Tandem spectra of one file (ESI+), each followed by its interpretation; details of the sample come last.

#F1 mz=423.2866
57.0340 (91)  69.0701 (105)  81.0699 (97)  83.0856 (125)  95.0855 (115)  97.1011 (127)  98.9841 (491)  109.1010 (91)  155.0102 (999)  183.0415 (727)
Probably LPA O-18:1, C21H43O6P, as [M+H]+. Observed at 450 s.

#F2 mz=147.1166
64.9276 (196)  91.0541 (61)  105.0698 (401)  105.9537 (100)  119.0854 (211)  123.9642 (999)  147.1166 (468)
Tentative composition C11H15+. Much of the strong signal is not assigned to this ion. Observed at 465 s.

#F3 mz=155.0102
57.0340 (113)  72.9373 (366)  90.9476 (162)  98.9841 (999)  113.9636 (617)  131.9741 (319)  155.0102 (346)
Composition C3H8O5P+; not identified further. Much of the strong signal is not assigned to this ion. Observed at 454 s.

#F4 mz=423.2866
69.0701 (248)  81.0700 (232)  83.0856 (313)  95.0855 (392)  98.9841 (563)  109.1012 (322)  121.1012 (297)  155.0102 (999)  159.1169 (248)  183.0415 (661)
Tentatively the lipid LPA O-18:1 (C21H43O6P, [M+H]+). Observed at 473 s.

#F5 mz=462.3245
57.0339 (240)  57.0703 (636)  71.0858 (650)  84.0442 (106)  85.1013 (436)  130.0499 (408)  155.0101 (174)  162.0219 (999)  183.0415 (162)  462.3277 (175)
Formula candidates: C24H48NO5S+ (score 0.72, explains 67%). Small ions: 85.1013 C6H13+, 71.0858 C5H11+, 57.0703 C4H9+. Observed at 477 s.

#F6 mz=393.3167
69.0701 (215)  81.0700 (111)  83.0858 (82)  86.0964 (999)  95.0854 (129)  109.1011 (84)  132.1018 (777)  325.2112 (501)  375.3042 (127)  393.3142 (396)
Small ions: 132.1018 C6H14NO2+, 86.0964 C5H12N+, 69.0701 C5H9+. Observed at 475 s.

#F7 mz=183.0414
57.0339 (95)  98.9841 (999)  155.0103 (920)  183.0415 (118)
Ion C5H12O5P+, likely [M+H]+ of C5H11O5P; structure open. Observed at 454 s.
Ranked candidates for C5H11O5P [M+H]+: ethyl oxiran-2-ylmethyl hydrogen phosphate, CCOP(=O)(O)OCC1CO1 0.20; CCOP1(=O)OCC(CO)O1 (in silico) 0.09; CCOP1(=O)OCC(O)CO1 (in silico) 0.03; something else 0.68

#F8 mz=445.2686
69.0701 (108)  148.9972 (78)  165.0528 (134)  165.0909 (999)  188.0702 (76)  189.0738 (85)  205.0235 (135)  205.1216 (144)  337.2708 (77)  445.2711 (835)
Ion C21H43NaO6P+, likely [M+Na]+ of C21H43O6P; structure open. A better scan would help confirm this. Observed at 477 s.
Ranked candidates for C21H43O6P [M+Na]+: CCCCCCCCCCCCCCCC1OCC(COP(=O)(O)OCC)O1 (in silico) 0.10; CCCCCCCCCCCCCCCC1OCC(COP(=O)(OC)OC)O1 0.08; CCCCCCCCCCCCCCC=COCC(O)COP(=O)(O)OCC (in silico) 0.03; something else 0.79

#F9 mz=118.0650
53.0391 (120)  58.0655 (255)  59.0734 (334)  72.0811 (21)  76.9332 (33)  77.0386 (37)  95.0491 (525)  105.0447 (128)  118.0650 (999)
Composition C8H8N+; not identified further. Observed at 482 s.

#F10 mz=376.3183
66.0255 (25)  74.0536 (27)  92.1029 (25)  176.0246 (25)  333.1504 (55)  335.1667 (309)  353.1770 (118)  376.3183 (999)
Composition C22H43NNaO2+; not identified further. Another ion of the same compound would help confirm this. Observed at 481 s.

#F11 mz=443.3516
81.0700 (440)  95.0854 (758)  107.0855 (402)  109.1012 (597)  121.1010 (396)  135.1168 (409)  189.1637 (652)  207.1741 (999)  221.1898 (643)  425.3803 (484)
Ion C29H47O3+, likely [M+H]+ of C29H46O3; structure open. Observed at 464 s.

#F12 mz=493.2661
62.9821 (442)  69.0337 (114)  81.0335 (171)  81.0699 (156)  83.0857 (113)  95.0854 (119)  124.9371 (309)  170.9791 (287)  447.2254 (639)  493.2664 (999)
Tentative composition C24H37N4O7+. This spectrum alone may not be enough to confirm it. Observed at 497 s.

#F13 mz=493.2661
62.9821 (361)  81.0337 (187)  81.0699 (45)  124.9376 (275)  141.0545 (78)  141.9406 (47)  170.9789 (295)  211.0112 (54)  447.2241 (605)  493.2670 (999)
Mass differences fit C2H6O to 447.2241. Small ions: 141.0545 C7H9O3+, 81.0699 C6H9+, 81.0337 C5H5O+. Observed at 467 s.

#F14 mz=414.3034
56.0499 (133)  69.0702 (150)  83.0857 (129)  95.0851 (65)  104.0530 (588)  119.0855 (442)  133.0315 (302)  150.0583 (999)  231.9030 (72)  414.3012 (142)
Probably FA 18:1 amide of methionine, C23H43NO3S, as [M+H]+. Observed at 488 s.

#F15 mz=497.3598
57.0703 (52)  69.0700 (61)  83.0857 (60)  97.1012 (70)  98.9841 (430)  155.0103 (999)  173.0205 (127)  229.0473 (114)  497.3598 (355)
Tentative composition C30H50NaO4+. Another ion of the same compound would help confirm this. Observed at 453 s.

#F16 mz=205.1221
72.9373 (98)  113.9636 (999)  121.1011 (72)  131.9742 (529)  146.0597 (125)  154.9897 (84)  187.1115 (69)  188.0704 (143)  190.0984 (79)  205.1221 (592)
Reads as inorganic or metal-containing ion. Observed at 488 s.

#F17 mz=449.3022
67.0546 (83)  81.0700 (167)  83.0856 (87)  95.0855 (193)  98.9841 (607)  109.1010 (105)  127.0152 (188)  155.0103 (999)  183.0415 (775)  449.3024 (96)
Tentatively the lipid LPA O-20:2 (C23H45O6P, [M+H]+). Observed at 464 s.

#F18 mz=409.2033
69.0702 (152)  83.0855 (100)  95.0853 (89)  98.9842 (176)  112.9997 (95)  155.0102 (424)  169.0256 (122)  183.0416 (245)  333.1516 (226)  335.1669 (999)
Formula candidates: C16H34NaO10+ (score 0.10, explains 97%). Small ions: 95.0853 C7H11+, 83.0855 C6H11+, 69.0702 C5H9+. Observed at 448 s.

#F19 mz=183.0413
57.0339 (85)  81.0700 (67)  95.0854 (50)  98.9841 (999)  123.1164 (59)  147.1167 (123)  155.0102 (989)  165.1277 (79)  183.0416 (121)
Ion C5H12O5P+, likely [M+H]+ of C5H11O5P; structure open. Class: Organic phosphoric acids and derivatives. Observed at 478 s.
Ranked candidates for C5H11O5P [M+H]+: ethyl oxiran-2-ylmethyl hydrogen phosphate, CCOP(=O)(O)OCC1CO1 0.30; CCOP1(=O)OCC(CO)O1 (in silico) 0.10; CCOP1(=O)OCC(O)CO1 (in silico) 0.03; something else 0.57

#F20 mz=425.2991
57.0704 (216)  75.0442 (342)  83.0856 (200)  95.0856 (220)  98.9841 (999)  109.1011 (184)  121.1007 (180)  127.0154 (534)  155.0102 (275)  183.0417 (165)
Small ions: 95.0856 C7H11+, 75.0442 C3H7O2+, 57.0704 C4H9+. Observed at 457 s.

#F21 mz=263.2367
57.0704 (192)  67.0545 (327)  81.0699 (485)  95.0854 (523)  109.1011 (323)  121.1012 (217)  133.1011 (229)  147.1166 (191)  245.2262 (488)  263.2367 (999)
Composition C18H31O+; not identified further. Class: Fatty Acyls. Observed at 491 s.

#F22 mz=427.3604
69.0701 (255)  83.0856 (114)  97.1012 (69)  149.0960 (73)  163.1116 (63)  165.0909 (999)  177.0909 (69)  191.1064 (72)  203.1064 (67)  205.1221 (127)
Formula candidates: C26H51O2S+ (score 0.25, explains 100%). Small ions: 165.0909 C10H13O2+, 83.0856 C6H11+, 69.0701 C5H9+. Observed at 486 s.

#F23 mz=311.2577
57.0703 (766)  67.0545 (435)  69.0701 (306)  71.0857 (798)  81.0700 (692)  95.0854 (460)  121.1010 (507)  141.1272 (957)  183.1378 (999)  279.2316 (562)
Ion C19H35O3+, likely [M+H]+ of C19H34O3; structure open. Observed at 473 s.

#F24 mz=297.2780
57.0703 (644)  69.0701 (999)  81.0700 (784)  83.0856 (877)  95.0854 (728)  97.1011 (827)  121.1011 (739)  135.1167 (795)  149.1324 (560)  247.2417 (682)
Tentatively the lipid FA 18:1 methyl ester (C19H36O2, [M+H]+). Observed at 479 s.

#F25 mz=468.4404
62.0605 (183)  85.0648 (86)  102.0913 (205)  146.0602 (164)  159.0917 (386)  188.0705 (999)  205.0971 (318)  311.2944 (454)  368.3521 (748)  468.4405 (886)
Ion C29H58NO3+, likely [M+H]+ of C29H57NO3; structure open. Observed at 487 s.

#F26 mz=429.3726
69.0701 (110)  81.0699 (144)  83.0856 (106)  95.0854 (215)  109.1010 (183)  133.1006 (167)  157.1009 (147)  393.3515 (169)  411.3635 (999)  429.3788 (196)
Ion C29H49O2+, likely [M+H]+ of C29H48O2; structure open. Class: Steroids and steroid derivatives. Observed at 451 s.
Ranked candidates for C29H48O2 [M+H]+: 6alpha-hydroxystigmast-4-en-3-one, CCC(CCC(C)C1CCC2C3CC(O)C4=CC(=O)CCC4(C)C3CCC12C)C(C)C 0.09; CCC(CCC(C)C1CCC2C3C(=O)C=C4CC(O)CCC4(C)C3CCC12C)C(C)C 0.08; something else 0.83

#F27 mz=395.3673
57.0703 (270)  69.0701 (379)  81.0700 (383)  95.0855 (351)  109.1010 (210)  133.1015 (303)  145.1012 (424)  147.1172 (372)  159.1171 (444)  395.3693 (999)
Ion C29H47+, likely [M+H-2H2O]+ of C29H50O2; structure open. Class: Steroids and steroid derivatives. Observed at 455 s.

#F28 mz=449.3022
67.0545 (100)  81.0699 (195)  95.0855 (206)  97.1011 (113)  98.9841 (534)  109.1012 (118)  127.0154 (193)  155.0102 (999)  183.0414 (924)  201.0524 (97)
Tentatively the lipid LPA O-20:2 (C23H45O6P, [M+H]+). Observed at 487 s.

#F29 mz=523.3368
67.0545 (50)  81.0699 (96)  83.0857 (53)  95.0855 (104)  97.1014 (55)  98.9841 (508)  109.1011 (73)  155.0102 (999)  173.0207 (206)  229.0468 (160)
Tentative composition C26H52O8P+. Class: Glycerophospholipids. Observed at 455 s.

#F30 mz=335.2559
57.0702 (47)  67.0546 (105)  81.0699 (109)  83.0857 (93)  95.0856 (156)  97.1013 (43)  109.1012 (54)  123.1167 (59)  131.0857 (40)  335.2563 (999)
Tentative composition C19H36NaO3+. Observed at 455 s.

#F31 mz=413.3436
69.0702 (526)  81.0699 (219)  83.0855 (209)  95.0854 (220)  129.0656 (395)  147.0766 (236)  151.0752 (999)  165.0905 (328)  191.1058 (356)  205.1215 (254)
Small ions: 147.0766 C5H11N2O3+, 129.0656 C5H9N2O2+, 69.0702 C5H9+. Observed at 468 s.

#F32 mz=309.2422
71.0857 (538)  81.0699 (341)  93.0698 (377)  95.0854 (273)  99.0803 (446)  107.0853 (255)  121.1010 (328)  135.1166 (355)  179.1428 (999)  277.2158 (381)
Tentatively the lipid FA 18:3;O methyl ester (C19H32O3, [M+H]+). Observed at 450 s.

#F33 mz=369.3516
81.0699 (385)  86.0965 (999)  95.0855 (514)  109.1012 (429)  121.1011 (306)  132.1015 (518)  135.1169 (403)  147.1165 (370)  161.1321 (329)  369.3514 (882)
Small ions: 132.1015 C6H14NO2+, 95.0855 C7H11+, 86.0965 C5H12N+. Observed at 492 s.

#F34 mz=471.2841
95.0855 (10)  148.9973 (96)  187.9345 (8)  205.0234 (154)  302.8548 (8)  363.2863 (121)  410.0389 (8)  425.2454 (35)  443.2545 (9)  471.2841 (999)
Ion C23H45NaO6P+, likely [M+Na]+ of C23H45O6P; structure open. Observed at 468 s.
Ranked candidates for C23H45O6P [M+Na]+: CCCCCCCCC=CCCCCCCCC1OCC(COP(=O)(OC)OC)O1 0.06; CCCCCCCCC=CCCCCCCCC1OCC(COP(=O)(O)OCC)O1 (in silico) 0.04; something else 0.90

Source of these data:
Source given for the study: environmental samples
Instrument: Q Exactive
Method: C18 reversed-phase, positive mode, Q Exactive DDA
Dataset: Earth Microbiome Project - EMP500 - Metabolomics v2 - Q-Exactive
